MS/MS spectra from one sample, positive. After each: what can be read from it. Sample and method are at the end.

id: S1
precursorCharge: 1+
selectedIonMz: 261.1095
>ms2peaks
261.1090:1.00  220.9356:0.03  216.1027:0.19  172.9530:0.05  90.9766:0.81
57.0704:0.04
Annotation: The ion is C13H18NaO4+. This ion alone may not settle the call. Eluted at 212 s.

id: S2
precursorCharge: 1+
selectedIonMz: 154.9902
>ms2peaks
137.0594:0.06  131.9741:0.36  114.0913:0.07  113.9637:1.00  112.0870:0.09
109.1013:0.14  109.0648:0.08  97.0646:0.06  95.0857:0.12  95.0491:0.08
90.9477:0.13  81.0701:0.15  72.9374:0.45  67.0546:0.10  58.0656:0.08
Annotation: Likely iron adduct ion: FeC4H7N2O+. Eluted at 210 s.

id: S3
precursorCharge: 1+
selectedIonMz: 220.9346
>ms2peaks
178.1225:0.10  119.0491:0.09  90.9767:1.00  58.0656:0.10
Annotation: Likely inorganic or metal-containing ion. A better scan would help confirm this. Eluted at 214 s.

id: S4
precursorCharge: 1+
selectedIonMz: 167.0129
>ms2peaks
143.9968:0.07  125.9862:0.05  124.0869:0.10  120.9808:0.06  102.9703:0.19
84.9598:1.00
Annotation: Likely inorganic or metal-containing ion. Eluted at 205 s.

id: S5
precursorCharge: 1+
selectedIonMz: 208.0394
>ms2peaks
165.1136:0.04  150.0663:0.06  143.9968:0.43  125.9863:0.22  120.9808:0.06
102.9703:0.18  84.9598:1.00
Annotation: Likely calcium adduct ion: CaC7H10N3O2+. Eluted at 205 s.

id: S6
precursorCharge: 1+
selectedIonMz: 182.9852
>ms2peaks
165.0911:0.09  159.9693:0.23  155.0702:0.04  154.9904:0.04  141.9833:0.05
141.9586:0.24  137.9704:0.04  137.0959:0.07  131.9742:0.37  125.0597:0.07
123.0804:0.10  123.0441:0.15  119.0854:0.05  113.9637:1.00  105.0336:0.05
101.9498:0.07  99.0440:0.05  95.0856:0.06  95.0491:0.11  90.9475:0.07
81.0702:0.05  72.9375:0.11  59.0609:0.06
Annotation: Likely iron adduct ion: FeC5H7N2O2+. A better scan would help confirm this. Eluted at 212 s.

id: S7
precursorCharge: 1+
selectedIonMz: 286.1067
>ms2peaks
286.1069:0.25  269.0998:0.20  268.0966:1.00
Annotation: [M+H]+ of C16H15NO4, probably Coumarin 343, O=C(O)c1cc2cc3c4c(c2oc1=O)CCCN4CCC3. Likely class: Coumarins and derivatives. Eluted at 216 s.
Annotated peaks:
- 286.1069 C16H16NO4+ (precursor)
- 268.0966 C16H14NO3+
Chance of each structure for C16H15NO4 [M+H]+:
- 82% Coumarin 343, O=C(O)c1cc2cc3c4c(c2oc1=O)CCCN4CCC3
- 18% other

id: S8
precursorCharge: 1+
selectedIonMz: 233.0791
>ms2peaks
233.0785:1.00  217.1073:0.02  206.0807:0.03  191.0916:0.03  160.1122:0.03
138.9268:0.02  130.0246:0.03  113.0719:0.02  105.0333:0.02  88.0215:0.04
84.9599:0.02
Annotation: The ion is C11H14NaO4+. This ion alone may not settle the call. Eluted at 221 s.

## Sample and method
Species: Homo sapiens
MS platform: Q Exactive
Study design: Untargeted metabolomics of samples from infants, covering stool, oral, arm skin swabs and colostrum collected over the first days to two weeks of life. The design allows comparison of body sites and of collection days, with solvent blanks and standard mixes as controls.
Extract: ethanol-water (9:1)
Method: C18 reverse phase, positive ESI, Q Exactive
